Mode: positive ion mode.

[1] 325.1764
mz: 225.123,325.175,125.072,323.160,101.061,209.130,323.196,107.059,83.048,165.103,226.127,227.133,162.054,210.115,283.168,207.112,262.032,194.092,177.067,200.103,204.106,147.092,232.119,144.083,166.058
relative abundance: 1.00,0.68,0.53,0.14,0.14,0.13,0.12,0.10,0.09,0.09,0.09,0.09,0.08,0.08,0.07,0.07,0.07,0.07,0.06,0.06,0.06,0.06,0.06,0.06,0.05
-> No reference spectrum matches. No confident formula. Low-mass fragments fit 165.103 C9H13N2O+, 147.092 C9H11N2+. It comes off at 0.9 min.

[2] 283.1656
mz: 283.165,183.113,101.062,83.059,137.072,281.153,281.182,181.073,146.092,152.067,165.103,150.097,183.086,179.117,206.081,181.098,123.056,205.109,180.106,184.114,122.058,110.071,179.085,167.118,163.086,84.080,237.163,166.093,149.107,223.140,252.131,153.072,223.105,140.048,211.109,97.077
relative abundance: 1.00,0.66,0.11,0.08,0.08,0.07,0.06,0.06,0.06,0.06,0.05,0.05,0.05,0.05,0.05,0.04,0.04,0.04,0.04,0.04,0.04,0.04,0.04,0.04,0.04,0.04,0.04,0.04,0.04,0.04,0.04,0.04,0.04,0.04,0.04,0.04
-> Ion formula probably C14H23N2O4+. Confidence 0.54. It comes off at 0.7 min.
Peaks: 84.080: C5H10N+ | 97.077: C5H9N2+ | 123.056: C6H7N2O+ | 137.072: C7H9N2O+ | 149.107: C9H13N2+ | 163.086: C9H11N2O+ | 165.103: C9H13N2O+ | 167.118: C9H15N2O+ | 181.098: C9H13N2O2+ | 183.113: C9H15N2O2+ | 206.081: C11H12NO3+ (loss of C3H11NO) | 211.109: C10H15N2O3+ (loss of C4H8O) | 283.165: C14H23N2O4+ (precursor)

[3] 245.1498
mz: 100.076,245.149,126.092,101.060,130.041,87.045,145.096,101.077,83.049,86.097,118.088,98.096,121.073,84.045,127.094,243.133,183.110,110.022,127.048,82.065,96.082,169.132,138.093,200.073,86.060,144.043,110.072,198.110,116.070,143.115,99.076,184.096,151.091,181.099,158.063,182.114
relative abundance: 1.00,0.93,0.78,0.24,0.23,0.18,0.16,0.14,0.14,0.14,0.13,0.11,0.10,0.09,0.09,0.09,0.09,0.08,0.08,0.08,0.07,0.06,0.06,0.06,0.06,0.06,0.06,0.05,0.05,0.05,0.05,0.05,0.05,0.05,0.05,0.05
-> Ion formula probably C11H21N2O4+. Likely class: Carboxylic acids and derivatives. Confidence 0.88. It comes off at 0.5 min.
Peaks: 82.065: C5H8N+ | 83.049: C5H7O+ | 84.045: C4H6NO+ | 86.060: C4H8NO+ | 86.097: C5H12N+ | 87.045: C4H7O2+ | 98.096: C6H12N+ | 100.076: C5H10NO+ | 101.060: C5H9O2+ | 126.092: C7H12NO+ | 130.041: C9H6O+• | 245.149: C11H21N2O4+ (precursor)

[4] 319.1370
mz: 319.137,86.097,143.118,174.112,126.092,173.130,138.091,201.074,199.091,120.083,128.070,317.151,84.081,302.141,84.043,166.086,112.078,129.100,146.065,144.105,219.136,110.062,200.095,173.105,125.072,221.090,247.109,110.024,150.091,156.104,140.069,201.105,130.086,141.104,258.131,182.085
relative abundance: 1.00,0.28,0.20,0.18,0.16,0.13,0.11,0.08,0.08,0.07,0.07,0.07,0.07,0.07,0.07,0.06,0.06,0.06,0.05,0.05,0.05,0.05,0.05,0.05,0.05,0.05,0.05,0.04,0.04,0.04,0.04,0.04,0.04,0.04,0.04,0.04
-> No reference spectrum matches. No confident formula. Low-mass fragments fit 143.118 C7H15N2O+, 126.092 C7H12NO+, 125.072 C6H9N2O+, 110.024 C5H4NO2+, 86.097 C5H12N+, 84.081 C5H10N+. It comes off at 0.5 min.

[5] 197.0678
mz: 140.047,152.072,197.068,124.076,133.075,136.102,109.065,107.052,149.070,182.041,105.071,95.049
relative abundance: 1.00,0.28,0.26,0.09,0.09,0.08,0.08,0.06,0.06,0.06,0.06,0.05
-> The ion is C7H9N4O3+. This scan alone may not settle the call. It comes off at 0.8 min.

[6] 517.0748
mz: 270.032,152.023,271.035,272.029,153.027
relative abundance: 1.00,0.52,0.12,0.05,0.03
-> Ion formula probably C16H20F2N6NaO6S2+. Confidence 0.90. It comes off at 0.6 min.

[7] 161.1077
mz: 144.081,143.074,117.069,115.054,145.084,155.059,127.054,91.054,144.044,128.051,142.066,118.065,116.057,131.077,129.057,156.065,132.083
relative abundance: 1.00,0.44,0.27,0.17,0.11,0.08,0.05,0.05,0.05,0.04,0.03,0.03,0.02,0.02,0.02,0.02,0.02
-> Likely Tryptamine, NCCc1c[nH]c2ccccc12 (C10H12N2, [M+H]+). Confidence 0.83. It comes off at 1.1 min.
Peaks: 91.054: C7H7+ (loss of C3H6N2) | 115.054: C9H7+ (loss of CH6N2) | 117.069: C9H9+ (loss of CH4N2) | 143.074: C10H9N+• | 144.081: C10H10N+ (loss of NH3)
Chance of each structure for C10H12N2 [M+H]+: Tryptamine, NCCc1c[nH]c2ccccc12 0.83 | something else 0.17

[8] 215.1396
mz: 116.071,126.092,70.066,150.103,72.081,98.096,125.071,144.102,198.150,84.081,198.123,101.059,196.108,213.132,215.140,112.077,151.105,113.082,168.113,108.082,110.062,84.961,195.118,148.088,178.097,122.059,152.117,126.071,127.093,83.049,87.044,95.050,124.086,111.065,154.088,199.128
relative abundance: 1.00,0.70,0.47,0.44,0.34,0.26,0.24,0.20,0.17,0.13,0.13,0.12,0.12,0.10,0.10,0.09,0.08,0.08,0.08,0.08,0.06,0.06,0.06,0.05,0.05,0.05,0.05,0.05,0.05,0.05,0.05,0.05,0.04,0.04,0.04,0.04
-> Likely formula C10H18N2O3 ([M+H]+, ion C10H19N2O3+). Confidence 0.76. It comes off at 0.4 min.
Peaks: 70.066: C4H8N+ | 72.081: C4H10N+ | 83.049: C5H7O+ | 84.081: C5H10N+ | 87.044: C4H7O2+ | 95.050: C6H7O+ | 98.096: C6H12N+ | 101.059: C5H9O2+ | 112.077: C6H10NO+ | 116.071: C5H10NO2+ (loss of C5H9NO) | 122.059: C7H8NO+ (loss of C3H11NO2) | 125.071: C6H9N2O+ (loss of C4H10O2) | 126.092: C7H12NO+ (loss of C3H7NO2) | 144.102: C7H14NO2+ (loss of C3H5NO) | 215.140: C10H19N2O3+ (precursor)

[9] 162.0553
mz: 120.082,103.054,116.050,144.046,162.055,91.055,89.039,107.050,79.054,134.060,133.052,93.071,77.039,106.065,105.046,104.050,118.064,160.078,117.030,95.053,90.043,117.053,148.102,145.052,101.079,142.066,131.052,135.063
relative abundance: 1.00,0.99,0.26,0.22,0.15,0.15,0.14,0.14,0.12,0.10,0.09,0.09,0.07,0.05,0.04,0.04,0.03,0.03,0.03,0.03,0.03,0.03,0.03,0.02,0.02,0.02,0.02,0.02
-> Likely formula C9H7NO2 ([M+H]+, ion C9H8NO2+). Confidence 0.79. It comes off at 0.5 min.
Peaks: 77.039: C6H5+ (loss of C3H3NO2) | 79.054: C6H7+ (loss of C3HNO2) | 89.039: C7H5+ (loss of C2H3NO2) | 91.055: C7H7+ (loss of C2HNO2) | 103.054: C8H7+ (loss of CHNO2) | 106.065: C7H8N+ (loss of C2O2) | 107.050: C7H7O+ (loss of C2HNO) | 116.050: C8H6N+ (loss of CH2O2) | 134.060: C8H8NO+ (loss of CO) | 144.046: C9H6NO+ (loss of H2O) | 162.055: C9H8NO2+ (precursor)

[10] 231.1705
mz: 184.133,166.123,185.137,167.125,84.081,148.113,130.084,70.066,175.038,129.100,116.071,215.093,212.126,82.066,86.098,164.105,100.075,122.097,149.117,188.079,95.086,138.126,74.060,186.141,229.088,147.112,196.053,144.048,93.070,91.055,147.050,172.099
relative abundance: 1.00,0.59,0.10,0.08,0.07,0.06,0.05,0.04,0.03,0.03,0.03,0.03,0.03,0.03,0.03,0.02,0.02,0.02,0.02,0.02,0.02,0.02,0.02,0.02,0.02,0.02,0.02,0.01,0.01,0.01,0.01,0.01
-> Likely formula C11H22N2O3 ([M+H]+, ion C11H23N2O3+). Likely class: Carboxylic acids and derivatives. This scan alone may not settle the call. Confidence 0.75. It comes off at 0.6 min.
Peaks: 70.066: C4H8N+ | 84.081: C5H10N+ | 148.113: C10H14N+ (loss of CH9NO3) | 166.123: C10H16NO+ (loss of CH7NO2) | 184.133: C10H18NO2+ (loss of CH5NO)

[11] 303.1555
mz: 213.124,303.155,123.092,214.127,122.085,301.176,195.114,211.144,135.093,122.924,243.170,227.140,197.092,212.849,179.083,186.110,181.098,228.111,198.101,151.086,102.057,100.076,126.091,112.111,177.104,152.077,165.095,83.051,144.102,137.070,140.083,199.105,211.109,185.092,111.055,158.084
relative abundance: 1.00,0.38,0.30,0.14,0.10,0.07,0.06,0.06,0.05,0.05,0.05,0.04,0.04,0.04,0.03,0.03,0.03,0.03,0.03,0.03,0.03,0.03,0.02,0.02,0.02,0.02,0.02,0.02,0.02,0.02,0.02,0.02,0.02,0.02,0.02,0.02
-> Ion formula probably C13H23N2O6+. Confidence 0.73. It comes off at 0.2 min.
Peaks: 123.092: C7H11N2+ | 135.093: C8H11N2+ | 195.114: C10H15N2O2+ | 197.092: C9H13N2O3+ | 211.144: C11H19N2O2+ (loss of C2H4O4) | 213.124: C10H17N2O3+ (loss of C3H6O3) | 227.140: C11H19N2O3+ (loss of C2H4O3) | 303.155: C13H23N2O6+ (precursor)
Chance of each structure for C13H22N2O6 [M+H]+: Palythinol, COC1=C(NC(C)CO)CC(O)(CO)CC1=NCC(=O)O 0.16 | COC1=C(NCCO)CC(O)(CO)CC1=[N+](C)CC(=O)[O-] 0.06 | something else 0.78

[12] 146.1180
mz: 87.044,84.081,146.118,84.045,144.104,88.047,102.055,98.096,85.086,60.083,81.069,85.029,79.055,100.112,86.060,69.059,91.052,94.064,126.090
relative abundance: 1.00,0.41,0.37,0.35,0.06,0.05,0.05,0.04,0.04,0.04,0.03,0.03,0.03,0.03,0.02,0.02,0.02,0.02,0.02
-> Tentatively Acetylcholine, CC(=O)OCC[N+](C)(C)C (C7H16NO2, [M]+). Confidence 0.55. It comes off at 0.3 min.
Peaks: 84.045: C4H6NO+ (loss of C3H10O) | 84.081: C5H10N+ (loss of C2H6O2) | 87.044: C4H7O2+ (loss of C3H9N) | 98.096: C6H12N+ (loss of CH4O2) | 102.055: C4H8NO2+ (loss of C3H8) | 146.118: C7H16NO2+ (precursor)
Chance of each structure for C7H16NO2 [M]+: Acetylcholine, CC(=O)OCC[N+](C)(C)C 0.55 | Deoxycarnitine, C[N+](C)(C)CCCC(=O)O 0.09 | something else 0.36

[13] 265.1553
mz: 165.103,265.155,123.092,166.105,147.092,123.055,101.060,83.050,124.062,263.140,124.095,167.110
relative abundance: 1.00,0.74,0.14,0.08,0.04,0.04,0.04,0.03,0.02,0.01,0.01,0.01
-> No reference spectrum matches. Tentative formulas, best first: C14H21N2O3+ (score 0.81, explains 78%). The first would be C14H20N2O3 as [M+H]+. If C14H21N2O3+: fragments: 165.103 C9H13N2O+, 147.092 C9H11N2+, 123.092 C7H11N2+. It comes off at 0.8 min.

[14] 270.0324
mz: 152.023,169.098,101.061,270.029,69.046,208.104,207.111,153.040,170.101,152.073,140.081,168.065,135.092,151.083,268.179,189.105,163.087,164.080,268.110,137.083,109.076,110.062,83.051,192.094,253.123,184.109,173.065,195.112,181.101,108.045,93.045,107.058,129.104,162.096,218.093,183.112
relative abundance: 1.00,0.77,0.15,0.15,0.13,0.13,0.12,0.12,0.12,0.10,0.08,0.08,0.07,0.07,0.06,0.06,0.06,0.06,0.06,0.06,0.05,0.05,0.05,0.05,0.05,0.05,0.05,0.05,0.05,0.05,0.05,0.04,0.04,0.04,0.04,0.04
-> Tentatively Emtricitabine, Nc1nc(=O)n(C2CSC(CO)O2)cc1F (C8H10FN3O3S, [M+Na]+). It comes off at 0.5 min.

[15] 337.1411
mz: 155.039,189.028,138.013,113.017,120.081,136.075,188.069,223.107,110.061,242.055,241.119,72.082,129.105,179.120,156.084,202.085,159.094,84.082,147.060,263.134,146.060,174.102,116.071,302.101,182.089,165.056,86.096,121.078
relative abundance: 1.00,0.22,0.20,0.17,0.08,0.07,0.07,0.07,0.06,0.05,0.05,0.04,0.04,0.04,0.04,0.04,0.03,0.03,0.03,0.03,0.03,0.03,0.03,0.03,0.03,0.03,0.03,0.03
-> Ion formula probably C16H21N2O6+. This scan alone may not settle the call. Some main peaks are unassigned, so the spectrum may be mixed. It comes off at 0.9 min.

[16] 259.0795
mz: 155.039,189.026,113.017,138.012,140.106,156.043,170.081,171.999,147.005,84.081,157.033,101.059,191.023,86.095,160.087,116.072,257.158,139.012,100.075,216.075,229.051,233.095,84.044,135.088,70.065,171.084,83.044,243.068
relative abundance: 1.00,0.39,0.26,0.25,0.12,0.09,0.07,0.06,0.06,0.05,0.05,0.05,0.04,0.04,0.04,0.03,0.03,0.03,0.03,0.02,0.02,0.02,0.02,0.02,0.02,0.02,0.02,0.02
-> Likely N=C(N)CCSCc1csc(N=C(N)N)n1 (C8H14N6S2, [M+H]+). Likely class: Azoles. Confidence 0.75. It comes off at 0.7 min.
Peaks: 84.081: C5H10N+ | 113.017: C4H5N2S+ | 138.012: C5H4N3S+ | 147.005: C4H7N2S2+ | 155.039: C5H7N4S+ (*Cc1csc(N=C(N)N)n1) | 189.026: C5H9N4S2+ (*SCc1csc(N=C(N)N)n1)
Chance of each structure for C8H14N6S2 [M+H]+: N=C(N)CCSCc1csc(N=C(N)N)n1 0.75 | something else 0.25

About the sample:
Organism: Homo sapiens
Instrument: maXis
Study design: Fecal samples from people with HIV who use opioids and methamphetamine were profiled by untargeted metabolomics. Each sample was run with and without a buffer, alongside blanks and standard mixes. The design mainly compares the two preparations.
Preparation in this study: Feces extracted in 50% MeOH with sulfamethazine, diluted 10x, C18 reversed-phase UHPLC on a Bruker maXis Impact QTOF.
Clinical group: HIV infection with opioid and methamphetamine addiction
Method: C18 RP-UHPLC, Bruker maXis Impact
Treatment: no buffer
Extract: 50% methanol
Material: feces
Project: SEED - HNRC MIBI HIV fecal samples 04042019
Keywords: CMI, SEED, HIV, fecal, Human
